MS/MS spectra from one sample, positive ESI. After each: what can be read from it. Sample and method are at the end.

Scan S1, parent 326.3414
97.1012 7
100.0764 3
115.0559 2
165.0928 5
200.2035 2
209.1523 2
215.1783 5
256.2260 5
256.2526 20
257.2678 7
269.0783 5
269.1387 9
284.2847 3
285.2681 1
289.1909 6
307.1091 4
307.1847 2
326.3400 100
Tentative composition C21H44NO+. This scan alone may not settle the call. Eluted at 8.3 min.

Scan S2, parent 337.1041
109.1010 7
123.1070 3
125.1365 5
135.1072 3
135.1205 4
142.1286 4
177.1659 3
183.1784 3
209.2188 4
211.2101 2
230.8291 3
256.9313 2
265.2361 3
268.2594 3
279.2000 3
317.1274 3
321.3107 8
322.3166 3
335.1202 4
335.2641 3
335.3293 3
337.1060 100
Ion formula C18H18NaO5+; adduct and structure open. This ion alone may not settle the call. Eluted at 8.5 min.

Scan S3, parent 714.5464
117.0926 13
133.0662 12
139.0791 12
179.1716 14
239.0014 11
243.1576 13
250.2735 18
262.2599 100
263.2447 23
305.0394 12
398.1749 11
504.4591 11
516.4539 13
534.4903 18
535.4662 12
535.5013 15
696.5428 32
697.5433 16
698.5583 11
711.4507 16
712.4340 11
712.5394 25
Tentative composition C40H76NO9+. This scan alone may not settle the call. Eluted at 8.5 min.

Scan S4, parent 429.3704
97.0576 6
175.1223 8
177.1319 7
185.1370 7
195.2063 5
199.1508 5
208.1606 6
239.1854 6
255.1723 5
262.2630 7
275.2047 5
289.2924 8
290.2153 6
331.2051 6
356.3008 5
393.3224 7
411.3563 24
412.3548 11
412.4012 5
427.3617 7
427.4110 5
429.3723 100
Tentative composition C29H49O2+. Eluted at 8.6 min.

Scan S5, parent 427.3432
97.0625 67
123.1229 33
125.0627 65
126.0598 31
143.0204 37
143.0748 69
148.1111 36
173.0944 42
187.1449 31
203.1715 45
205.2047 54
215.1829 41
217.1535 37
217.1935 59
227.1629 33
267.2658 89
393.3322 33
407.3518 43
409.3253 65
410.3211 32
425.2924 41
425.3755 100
Tentative composition C25H47O5+. This scan alone may not settle the call. Some main peaks are unassigned, so the spectrum may be mixed. Eluted at 8.2 min.

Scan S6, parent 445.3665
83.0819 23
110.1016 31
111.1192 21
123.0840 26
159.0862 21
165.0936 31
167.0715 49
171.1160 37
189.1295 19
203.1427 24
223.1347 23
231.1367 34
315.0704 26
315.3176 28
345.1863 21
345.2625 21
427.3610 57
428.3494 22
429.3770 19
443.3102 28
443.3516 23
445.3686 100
Tentative composition C29H49O3+. Eluted at 8.6 min.

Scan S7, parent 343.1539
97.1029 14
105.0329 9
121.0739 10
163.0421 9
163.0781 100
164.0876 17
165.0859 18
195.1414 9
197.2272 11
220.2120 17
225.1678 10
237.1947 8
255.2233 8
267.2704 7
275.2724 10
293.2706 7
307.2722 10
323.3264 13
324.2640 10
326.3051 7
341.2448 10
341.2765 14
Tentative composition C20H23O5+. Some main peaks are unassigned, so the spectrum may be mixed. Eluted at 8.2 min.

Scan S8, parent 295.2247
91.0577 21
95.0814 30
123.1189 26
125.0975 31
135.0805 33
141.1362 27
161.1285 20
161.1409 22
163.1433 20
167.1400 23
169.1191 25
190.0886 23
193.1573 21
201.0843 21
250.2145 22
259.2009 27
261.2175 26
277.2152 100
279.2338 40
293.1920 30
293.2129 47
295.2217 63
Precursor loses H2O to 277.2152. Ranked ion formulas (unconfirmed): C18H31O3+ 0.80. If C18H31O3+: assigned ions: 277.2152 C18H29O2+, 193.1573 C13H21O+, 135.0805 C9H11O+, 125.0975 C8H13O+. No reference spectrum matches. Eluted at 8.5 min.

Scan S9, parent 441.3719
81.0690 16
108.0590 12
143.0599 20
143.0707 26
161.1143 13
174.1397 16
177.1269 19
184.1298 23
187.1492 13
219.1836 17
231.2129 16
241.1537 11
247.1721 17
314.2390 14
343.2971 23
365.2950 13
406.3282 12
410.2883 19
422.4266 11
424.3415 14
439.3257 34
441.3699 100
Tentative composition C30H49O2+. This scan alone may not settle the call. Eluted at 8.2 min.

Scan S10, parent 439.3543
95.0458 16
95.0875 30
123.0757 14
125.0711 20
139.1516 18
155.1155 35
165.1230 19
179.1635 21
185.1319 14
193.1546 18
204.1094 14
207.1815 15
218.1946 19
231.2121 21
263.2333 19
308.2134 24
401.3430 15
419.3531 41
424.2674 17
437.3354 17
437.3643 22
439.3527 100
Tentative composition C30H47O2+. This scan alone may not settle the call. Some main peaks are unassigned, so the spectrum may be mixed. Eluted at 8.3 min.

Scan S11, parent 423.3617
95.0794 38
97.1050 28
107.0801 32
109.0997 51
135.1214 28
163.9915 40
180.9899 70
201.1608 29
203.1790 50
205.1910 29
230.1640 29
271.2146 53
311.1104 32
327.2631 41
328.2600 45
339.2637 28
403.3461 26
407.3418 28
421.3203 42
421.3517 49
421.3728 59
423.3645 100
Tentative composition C30H47O+. This scan alone may not settle the call. Some main peaks are unassigned, so the spectrum may be mixed. Eluted at 8.5 min.

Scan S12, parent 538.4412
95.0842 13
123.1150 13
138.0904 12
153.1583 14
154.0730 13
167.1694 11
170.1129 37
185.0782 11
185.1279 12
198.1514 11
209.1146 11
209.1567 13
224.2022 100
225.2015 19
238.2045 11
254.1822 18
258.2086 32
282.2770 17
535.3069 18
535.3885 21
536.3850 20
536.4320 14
Tentative composition C32H60NO5+. This scan alone may not settle the call. Some main peaks are unassigned, so the spectrum may be mixed. Eluted at 8.6 min.

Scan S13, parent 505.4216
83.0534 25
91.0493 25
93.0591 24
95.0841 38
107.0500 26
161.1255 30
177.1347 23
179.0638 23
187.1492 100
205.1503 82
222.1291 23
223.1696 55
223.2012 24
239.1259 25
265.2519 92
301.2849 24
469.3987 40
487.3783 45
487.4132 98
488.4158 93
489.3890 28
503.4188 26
Tentative composition C32H57O4+. This scan alone may not settle the call. Some main peaks are unassigned, so the spectrum may be mixed. Eluted at 8.6 min.

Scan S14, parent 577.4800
109.1038 10
135.1161 6 C10H15+
151.1155 7
161.1351 7
173.1264 8
179.1409 14
189.1114 11 C9H17O4+
195.1331 11
241.1904 9
249.2254 6
259.2063 9 C18H27O+
265.2181 8 C17H29O2+
265.2517 22 C18H33O+
277.2143 75 C18H29O2+
278.2245 13
279.2057 7
295.2287 100 C18H31O3+
296.2276 13
297.2366 10
559.4832 6
575.4213 8
577.4781 9 precursor
Tentative composition C36H65O5+. This scan alone may not settle the call. Eluted at 8.4 min.

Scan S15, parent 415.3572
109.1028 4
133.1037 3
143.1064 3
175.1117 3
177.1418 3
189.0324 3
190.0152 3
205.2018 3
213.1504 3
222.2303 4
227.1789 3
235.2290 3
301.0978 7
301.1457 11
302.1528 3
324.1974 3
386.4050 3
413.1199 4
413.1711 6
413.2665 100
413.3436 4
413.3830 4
Tentative composition C28H47O2+. This scan alone may not settle the call. Some main peaks are unassigned, so the spectrum may be mixed. Eluted at 8.4 min.

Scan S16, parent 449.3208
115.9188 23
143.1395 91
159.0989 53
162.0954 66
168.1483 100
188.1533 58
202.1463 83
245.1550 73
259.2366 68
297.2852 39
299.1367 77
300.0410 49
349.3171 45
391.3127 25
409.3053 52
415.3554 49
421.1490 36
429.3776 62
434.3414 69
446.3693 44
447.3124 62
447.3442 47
Ion formula C25H46NaO5+; adduct and structure open. This ion alone may not settle the call. Eluted at 8.2 min.

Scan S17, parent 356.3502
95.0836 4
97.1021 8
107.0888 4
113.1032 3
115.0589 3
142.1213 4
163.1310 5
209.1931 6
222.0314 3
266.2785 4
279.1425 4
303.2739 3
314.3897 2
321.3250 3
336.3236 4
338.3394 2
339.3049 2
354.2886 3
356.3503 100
Tentative composition C22H46NO2+. Eluted at 8.5 min.

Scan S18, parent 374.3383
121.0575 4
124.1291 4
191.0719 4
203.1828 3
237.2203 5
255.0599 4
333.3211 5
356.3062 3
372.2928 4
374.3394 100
Tentative composition C25H44NO+. This scan alone may not settle the call. Eluted at 8.3 min.

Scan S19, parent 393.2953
95.0883 4
113.1340 8 C8H17+
121.0348 2
148.9875 2
149.0242 49 C8H5O3+
149.0593 2 C9H9O2+
150.0124 6
152.0258 2
164.0718 3
166.9910 2
167.0362 30
168.0352 3
205.1259 2
213.1649 3 C16H21+ (loss of C8H20O4)
224.0777 3
259.9463 2
279.1618 9 C16H23O4+ (loss of C8H18)
280.1284 2
280.1641 2
281.1711 2
377.3340 2
393.2968 100 precursor
Tentative composition C24H41O4+. This scan alone may not settle the call. Eluted at 8.4 min.

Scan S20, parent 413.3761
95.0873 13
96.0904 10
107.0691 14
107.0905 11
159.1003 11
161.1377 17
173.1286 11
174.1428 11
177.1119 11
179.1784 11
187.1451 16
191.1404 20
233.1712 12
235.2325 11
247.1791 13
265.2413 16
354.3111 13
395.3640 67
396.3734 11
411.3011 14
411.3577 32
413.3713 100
Precursor loses H2O to 395.3640. Ranked ion formulas (unconfirmed): C24H49N2O3+ 0.61. If right, neutral C24H48N2O3, [M+H]+. If C24H49N2O3+: peaks explained: 395.3640 C24H47N2O2+, 191.1404 C8H19N2O3+, 187.1451 C9H19N2O2+, 179.1784 C13H23+, 173.1286 C8H17N2O2+, 159.1003 C8H15O3+, 107.0691 C4H11O3+, 95.0873 C7H11+. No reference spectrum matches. Eluted at 8.5 min.

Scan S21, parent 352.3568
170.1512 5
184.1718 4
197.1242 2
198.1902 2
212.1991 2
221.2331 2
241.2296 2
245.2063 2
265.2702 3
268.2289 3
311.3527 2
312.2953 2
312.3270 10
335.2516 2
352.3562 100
Tentatively amylamine-C18:1, CCCCCCCCC=CCCCCCCCC(=O)NCCCCC or a related isomer (C23H45NO, [M+H]+). Eluted at 8.4 min.

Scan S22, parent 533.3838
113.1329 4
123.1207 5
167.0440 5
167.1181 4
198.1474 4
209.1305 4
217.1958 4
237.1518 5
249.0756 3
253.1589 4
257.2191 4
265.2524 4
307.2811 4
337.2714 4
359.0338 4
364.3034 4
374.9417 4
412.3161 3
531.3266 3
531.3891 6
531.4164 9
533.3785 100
Small ions: 113.1329 C8H17+. Formula: undetermined. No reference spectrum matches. Eluted at 8.5 min.

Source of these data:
Source: Homo sapiens
Instrument: maXis
This injection: material: skin swab; clinical group: deceased; extract: 80% methanol; treatment: decomposition of donor body outdoors; method: reverse phase C18, positive ESI, maXis II
Title: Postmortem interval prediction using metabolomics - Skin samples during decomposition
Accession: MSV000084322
